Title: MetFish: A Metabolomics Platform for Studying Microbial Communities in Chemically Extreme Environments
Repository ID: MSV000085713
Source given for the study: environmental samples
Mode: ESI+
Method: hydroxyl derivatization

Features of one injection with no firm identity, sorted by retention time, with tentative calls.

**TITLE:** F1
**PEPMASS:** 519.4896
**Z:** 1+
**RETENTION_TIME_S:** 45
58.0660   4 C3H8N+
81.0705   10 C6H9+
123.1173   100 C9H15+
124.1202   4
299.0619   5
380.3527   16 C24H46NO2+ (C9H17N lost)
446.4002   69 C29H52NO2+ (C4H11N lost)
447.4030   11
519.4885   52 precursor
ID: Ion C33H63N2O2+, likely [M+H]+ of C33H62N2O2; structure open. Estimated probability 0.79.
Ranked candidates for C33H62N2O2 [M+H]+: CCCCCCCCCCCCCCCCCCCCC1CC(=O)N(C2CC(C)(C)NC(C)(C)C2)C1=O (in silico), p=0.19; none of these, p=0.81

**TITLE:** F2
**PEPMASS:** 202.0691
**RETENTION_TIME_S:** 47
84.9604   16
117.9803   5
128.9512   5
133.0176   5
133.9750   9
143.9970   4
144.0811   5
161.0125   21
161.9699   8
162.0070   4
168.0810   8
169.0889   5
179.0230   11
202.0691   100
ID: Precursor loses H2S to 168.0810. Formula: undetermined. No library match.

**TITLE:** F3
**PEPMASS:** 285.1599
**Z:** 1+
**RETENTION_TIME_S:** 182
57.0715   4
63.0012   3
71.0872   5 C5H11+
255.1128   8 C15H15N2O2+ (C2H6 lost)
269.1288   12 C16H17N2O2+ (CH4 lost)
270.1012   12
270.1364   100
271.1396   10
283.1445   5
285.1597   89 precursor
ID: Tentative composition C17H21N2O2+. Estimated probability 0.69.

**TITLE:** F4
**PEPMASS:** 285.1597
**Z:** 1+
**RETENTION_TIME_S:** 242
57.0708   15 C4H9+
63.0005   10
71.0863   15 C5H11+
85.1019   8 C6H13+
98.9849   8
125.0003   6
160.9768   9
255.1134   6 C15H15N2O2+ (C2H6 lost)
268.9786   6
269.1289   4 C16H17N2O2+ (CH4 lost)
270.1009   23
270.1366   100
271.1397   12
285.1600   99 precursor
ID: Tentative composition C17H21N2O2+. Estimated probability 0.69.

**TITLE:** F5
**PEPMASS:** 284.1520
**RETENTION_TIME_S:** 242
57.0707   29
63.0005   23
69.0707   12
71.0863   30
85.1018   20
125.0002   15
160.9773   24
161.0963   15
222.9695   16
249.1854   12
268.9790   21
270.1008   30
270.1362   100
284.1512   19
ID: Low-mass fragments fit 85.1018 C6H13+, 71.0863 C5H11+, 69.0707 C5H9+, 57.0707 C4H9+. Formula: undetermined. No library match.

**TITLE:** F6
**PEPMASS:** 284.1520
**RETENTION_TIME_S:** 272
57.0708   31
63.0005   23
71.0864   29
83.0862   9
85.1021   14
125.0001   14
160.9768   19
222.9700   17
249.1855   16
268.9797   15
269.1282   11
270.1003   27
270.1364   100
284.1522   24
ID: Low-mass fragments fit 85.1021 C6H13+, 83.0862 C6H11+, 71.0864 C5H11+, 57.0708 C4H9+. Formula candidates: C14H23ClN3O+ (70% of fragment height). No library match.

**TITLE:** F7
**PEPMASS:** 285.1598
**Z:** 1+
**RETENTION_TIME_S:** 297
57.0708   28 C4H9+
63.0005   20
71.0864   29 C5H11+
85.1019   17 C6H13+
98.9848   12
125.0003   10
160.9766   13
161.0961   8 C11H13O+ (C6H8N2O lost)
222.9693   8
268.9782   14
270.1004   56
270.1363   100
271.1395   11
285.1599   93 precursor
ID: Tentative composition C17H21N2O2+. Estimated probability 0.69.

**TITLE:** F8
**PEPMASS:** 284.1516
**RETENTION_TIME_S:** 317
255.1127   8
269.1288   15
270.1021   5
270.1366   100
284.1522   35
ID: Formula candidates: C14H23ClN3O+ (85% of fragment height). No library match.

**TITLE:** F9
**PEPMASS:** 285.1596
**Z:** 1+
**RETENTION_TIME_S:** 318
57.0707   7 C4H9+
63.0004   6
71.0499   4 C4H7O+
71.0864   7 C5H11+
85.1019   4 C6H13+
160.9764   5
188.0705   4 C11H10NO2+ (C6H11N lost)
255.1134   6 C15H15N2O2+ (C2H6 lost)
268.9784   4
269.1284   5 C16H17N2O2+ (CH4 lost)
270.1009   15
270.1365   99
271.1396   12
285.1598   100 precursor
ID: Tentative composition C17H21N2O2+. Estimated probability 0.69.

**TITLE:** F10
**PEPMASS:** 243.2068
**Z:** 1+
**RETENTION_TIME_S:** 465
58.0660   88 C3H8N+ (C10H19NO2 lost)
97.0654   9 C6H9O+ (C7H18N2O lost)
115.0758   5 C6H11O2+ (C7H16N2 lost)
123.1172   14 C9H15+ (C4H12N2O2 lost)
128.0710   29 C6H10NO2+ (C7H17N lost)
140.1437   9 C9H18N+ (C4H9NO2 lost)
170.1179   37 C9H16NO2+ (C4H11N lost)
184.1337   4 C10H18NO2+ (C3H9N lost)
201.1603   3
243.2070   100 precursor
ID: Tentative composition C13H27N2O2+. Estimated probability 0.69.
Ranked candidates for C13H26N2O2 [M+H]+: propan-2-yl N-(2,2,6,6-tetramethylpiperidin-4-yl)carbamate, CC(C)OC(=O)NC1CC(C)(C)NC(C)(C)C1, p=0.25; CCCOC(=O)NC1CC(C)(C)NC(C)(C)C1 (in silico), p=0.03; none of these, p=0.72

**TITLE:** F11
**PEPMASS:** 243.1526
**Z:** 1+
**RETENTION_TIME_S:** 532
58.0660   70 C3H8N+ (C9H15NOS lost)
97.0654   6 C6H9O+ (C6H14N2S lost)
111.0443   4
123.0809   5 C8H11O+ (C4H12N2S lost)
123.1173   100 C9H15+ (C3H8N2OS lost)
124.1206   5
167.0707   5
167.1071   11
170.0637   32 C8H12NOS+ (C4H11N lost)
186.0953   5 C9H16NOS+ (C3H7N lost)
199.0422   5
225.0039   5
226.1264   34 C12H20NOS+ (NH3 lost)
243.1529   37 precursor
ID: Ion C12H23N2OS+, likely [M+H]+ of C12H22N2OS; structure open. Estimated probability 0.88.

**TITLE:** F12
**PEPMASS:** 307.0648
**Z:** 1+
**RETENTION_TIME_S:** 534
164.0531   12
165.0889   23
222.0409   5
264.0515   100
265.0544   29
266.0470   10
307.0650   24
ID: Formula candidates: C16H11N4OS+ (82% of fragment height). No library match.

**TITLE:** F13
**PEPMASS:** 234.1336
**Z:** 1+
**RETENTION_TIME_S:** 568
89.0604   8 C4H9O2+ (C6H11NO3 lost)
101.0604   3
111.0446   25 C6H7O2+ (C4H13NO3 lost)
129.0551   6 C6H9O3+ (C4H11NO2 lost)
148.0760   5
155.0706   34 C8H11O3+ (C2H9NO2 lost)
173.0813   67 C8H13O4+ (C2H7NO lost)
199.0970   10 C10H15O4+ (H2O + NH3 lost)
217.1075   100 C10H17O5+ (NH3 lost)
218.1108   6
ID: The ion is C10H20NO5+. A better scan would help confirm this. Estimated probability 0.95.

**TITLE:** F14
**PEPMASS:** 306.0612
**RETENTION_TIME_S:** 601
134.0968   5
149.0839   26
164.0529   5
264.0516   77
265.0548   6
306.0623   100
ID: Precursor loses C2H2O to 264.0516. Formula candidates: C15H16NO2S2+ (85% of fragment height); C12H13NNaO7+ (88% of fragment height). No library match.

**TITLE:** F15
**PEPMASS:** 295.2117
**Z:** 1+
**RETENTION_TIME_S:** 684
55.0551   7 C4H7+
57.0708   13 C4H9+
73.0657   5 C4H9O+
83.0862   4 C6H11+
89.0604   100 C4H9O2+
101.0966   12 C6H13O+ (C8H18O5 lost)
123.1172   24 C9H15+ (C5H16O6 lost)
133.0863   18 C6H13O3+ (C8H18O3 lost)
145.1228   5 C8H17O2+ (C6H14O4 lost)
171.1043   7
172.1083   5
222.1492   22
ID: [M+H]+ of C14H30O6; a weak lead is 2-[2-[2-[2-(2-butoxyethoxy)ethoxy]ethoxy]ethoxy]ethanol, CCCCOCCOCCOCCOCCOCCO or something close to it. Estimated probability 0.51.
Ranked candidates for C14H30O6 [M+H]+: 2-[2-[2-[2-(2-butoxyethoxy)ethoxy]ethoxy]ethoxy]ethanol, CCCCOCCOCCOCCOCCOCCO, p=0.43; none of these, p=0.57

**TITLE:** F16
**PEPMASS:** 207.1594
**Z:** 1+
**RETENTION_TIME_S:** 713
55.0551   11 C4H7+ (C6H16O4 lost)
57.0708   24 C4H9+ (C6H14O4 lost)
71.0499   50 C4H7O+ (C6H16O3 lost)
73.0656   4 C4H9O+ (C6H14O3 lost)
83.0863   8 C6H11+ (C4H12O4 lost)
88.0221   3
89.0604   100 C4H9O2+ (C6H14O2 lost)
101.0967   12 C6H13O+ (C4H10O3 lost)
133.0863   9 C6H13O3+ (C4H10O lost)
133.1014   5
148.0759   3
149.0962   4
151.0969   4 C6H15O4+ (C4H8 lost)
161.1332   3
ID: [M+H]+ of C10H22O4; a weak lead is Triethylene glycol monobutyl ether, CCCCOCCOCCOCCO or something close to it. Class: Organooxygen compounds. Estimated probability 0.67.
Ranked candidates for C10H22O4 [M+H]+: Triethylene glycol monobutyl ether, CCCCOCCOCCOCCO, p=0.35; none of these, p=0.65

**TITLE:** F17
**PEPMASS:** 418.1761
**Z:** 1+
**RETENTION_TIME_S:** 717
134.0603   100 C8H8NO+
135.0639   3
145.0763   17 C9H9N2+
147.0919   17 C9H11N2+
265.0975   26 C16H13N2O2+ (C8H11NO2 lost)
267.1132   48 C16H15N2O2+ (C8H9NO2 lost)
268.1165   3
400.1662   4 C24H22N3O3+ (H2O lost)
ID: Ion C24H24N3O4+, likely [M+H]+ of C24H23N3O4; structure open. Estimated probability 0.84.

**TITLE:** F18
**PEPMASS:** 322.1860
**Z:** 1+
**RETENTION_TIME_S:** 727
55.0551   23 C4H7+
57.0344   30 C3H5O+
69.0709   18 C5H9+
71.0500   48 C4H7O+
73.0656   21 C4H9O+
79.0550   18 C6H7+
85.0655   16 C5H9O+
95.0863   21 C7H11+
97.0654   95 C6H9O+
99.0447   100 C5H7O2+
111.0809   20 C7H11O+
113.0602   28 C6H9O2+
123.0806   28 C8H11O+ (C6H17NO6 lost)
280.0466   31
ID: Tentative composition C14H28NO7+. Estimated probability 0.82.

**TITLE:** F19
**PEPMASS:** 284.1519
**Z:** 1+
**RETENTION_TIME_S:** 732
70.0660   5 C4H8N+
96.0815   3 C6H10N+ (C9H8N4O lost)
109.0892   4
121.0890   5
188.0707   5
238.0868   13
239.0941   7 C13H11N4O+ (C2H7N lost)
240.1026   9
252.1021   9
253.1104   7 C14H13N4O+ (CH5N lost)
255.1129   23
269.1288   82
270.1362   58 C14H16N5O+ (CH2 lost)
284.1522   100 precursor
ID: Tentative composition C15H18N5O+. Estimated probability 0.64.

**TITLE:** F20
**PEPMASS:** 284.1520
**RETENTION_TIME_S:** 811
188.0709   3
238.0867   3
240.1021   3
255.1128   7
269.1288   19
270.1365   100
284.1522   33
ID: Formula candidates: C14H23ClN3O+ (96% of fragment height). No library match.

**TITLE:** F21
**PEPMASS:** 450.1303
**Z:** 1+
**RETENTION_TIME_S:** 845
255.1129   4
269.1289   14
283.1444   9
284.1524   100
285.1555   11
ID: Formula candidates: C20H24N3O7S+ (100% of fragment height); C24H24N3O2S2+ (100% of fragment height). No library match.

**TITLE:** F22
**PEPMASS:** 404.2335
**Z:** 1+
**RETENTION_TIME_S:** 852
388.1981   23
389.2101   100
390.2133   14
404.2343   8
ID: Tentative composition C25H30N3O2+. Estimated probability 0.61.

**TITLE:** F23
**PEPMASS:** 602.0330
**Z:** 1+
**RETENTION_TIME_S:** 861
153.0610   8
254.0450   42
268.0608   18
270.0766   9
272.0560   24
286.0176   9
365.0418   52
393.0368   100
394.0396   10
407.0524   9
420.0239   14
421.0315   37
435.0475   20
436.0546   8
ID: Formula candidates: C15H24NO20S2+ (100% of fragment height). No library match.

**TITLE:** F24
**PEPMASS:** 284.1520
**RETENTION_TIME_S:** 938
70.0659   3
109.0892   3
188.0709   3
238.0865   7
239.0943   4 C13H11N4O+ (C2H7N lost)
240.1022   5
252.1023   4
253.1098   5 C14H13N4O+ (CH5N lost)
255.1130   14
266.0848   3
268.1211   2
269.1288   49
270.1364   76 C14H16N5O+ (CH2 lost)
284.1522   100 precursor
ID: Tentative composition C15H18N5O+. Estimated probability 0.64.

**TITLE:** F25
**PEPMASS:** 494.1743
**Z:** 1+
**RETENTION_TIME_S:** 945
148.0758   41 C9H10NO+
162.0916   19 C10H12NO+
164.0165   17 C8H6NOS+
164.0709   8 C9H10NO2+
178.0326   100 C9H8NOS+
178.0494   17 C9H8NO3+
178.0852   6
181.0193   42
191.0641   21 C10H11N2S+
196.0430   61 C9H10NO2S+
297.1241   13 C17H17N2O3+ (C9H11NO2S lost)
311.0847   13
329.0953   11
343.1112   15
ID: Ion C26H28N3O5S+, likely [M+H]+ of C26H27N3O5S; structure open. Estimated probability 0.75.

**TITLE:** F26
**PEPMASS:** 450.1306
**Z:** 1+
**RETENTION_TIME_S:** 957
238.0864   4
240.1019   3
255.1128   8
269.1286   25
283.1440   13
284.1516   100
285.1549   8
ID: Formula candidates: C20H24N3O7S+ (100% of fragment height). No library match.

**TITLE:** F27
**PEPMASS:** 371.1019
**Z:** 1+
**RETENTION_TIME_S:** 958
91.0581   28 C4H11S+
94.0658   24 C6H8N+
95.0862   12 C7H11+
97.0655   33 C6H9O+
123.0809   33 C8H11O+
148.0761   30 C9H10NO+
166.0866   23 C9H12NO2+
204.0879   27
285.0106   19
291.1134   19
341.1291   42
342.1304   16
356.1403   35
357.1483   100
ID: Tentative composition C17H20N2NaO4S+. This ion alone may not settle the call. Estimated probability 0.74.

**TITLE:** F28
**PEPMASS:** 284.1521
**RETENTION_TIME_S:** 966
70.0660   3
109.0891   3
188.0707   2
238.0867   7
239.0948   4 C13H11N4O+ (C2H7N lost)
240.1023   5
252.1024   4
253.1095   5 C14H13N4O+ (CH5N lost)
255.1127   13
268.1212   5 C14H14N5O+ (CH4 lost)
269.1288   48
270.1364   77 C14H16N5O+ (CH2 lost)
284.1522   100 precursor
ID: Tentative composition C15H18N5O+. Estimated probability 0.64.

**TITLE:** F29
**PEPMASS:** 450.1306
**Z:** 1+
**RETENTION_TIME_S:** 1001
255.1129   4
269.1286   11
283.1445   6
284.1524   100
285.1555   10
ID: Formula candidates: C20H24N3O7S+ (100% of fragment height). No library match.
